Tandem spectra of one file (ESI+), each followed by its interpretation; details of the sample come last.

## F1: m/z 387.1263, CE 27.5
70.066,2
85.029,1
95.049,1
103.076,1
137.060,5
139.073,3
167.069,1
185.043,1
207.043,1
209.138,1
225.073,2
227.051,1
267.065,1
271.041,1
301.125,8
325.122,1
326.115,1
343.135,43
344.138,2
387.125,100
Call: Ion C15H24NaO10+, likely [M+Na]+ of C15H24O10; structure open.

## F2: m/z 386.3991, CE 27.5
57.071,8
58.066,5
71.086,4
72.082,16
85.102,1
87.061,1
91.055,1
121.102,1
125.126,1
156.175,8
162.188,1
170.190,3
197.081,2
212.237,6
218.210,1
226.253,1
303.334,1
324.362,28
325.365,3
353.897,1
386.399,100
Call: Ion C24H52NO2+, likely [M+H]+ of C24H51NO2; structure open.
Fragment ions: 386.399 C24H52NO2+ precursor; 324.362 C22H46N+ (loss of C2H6O2); 226.253 C15H32N+; 212.237 C14H30N+; 170.190 C11H24N+; 156.175 C10H22N+; 72.082 C4H10N+; 71.086 C5H11+; 58.066 C3H8N+; 57.071 C4H9+

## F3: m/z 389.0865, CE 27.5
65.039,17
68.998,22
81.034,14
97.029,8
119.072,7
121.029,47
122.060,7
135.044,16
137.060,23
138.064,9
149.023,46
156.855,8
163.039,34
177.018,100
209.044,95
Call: Ion C19H17O9+, likely [M+H]+ of C19H16O9; structure open.
Fragment ions: 209.044 C10H9O5+; 177.018 C9H5O4+; 163.039 C9H7O3+; 149.023 C8H5O3+; 137.060 C8H9O2+; 135.044 C8H7O2+; 121.029 C7H5O2+; 97.029 C5H5O2+; 81.034 C5H5O+; 68.998 C3HO2+; 65.039 C5H5+
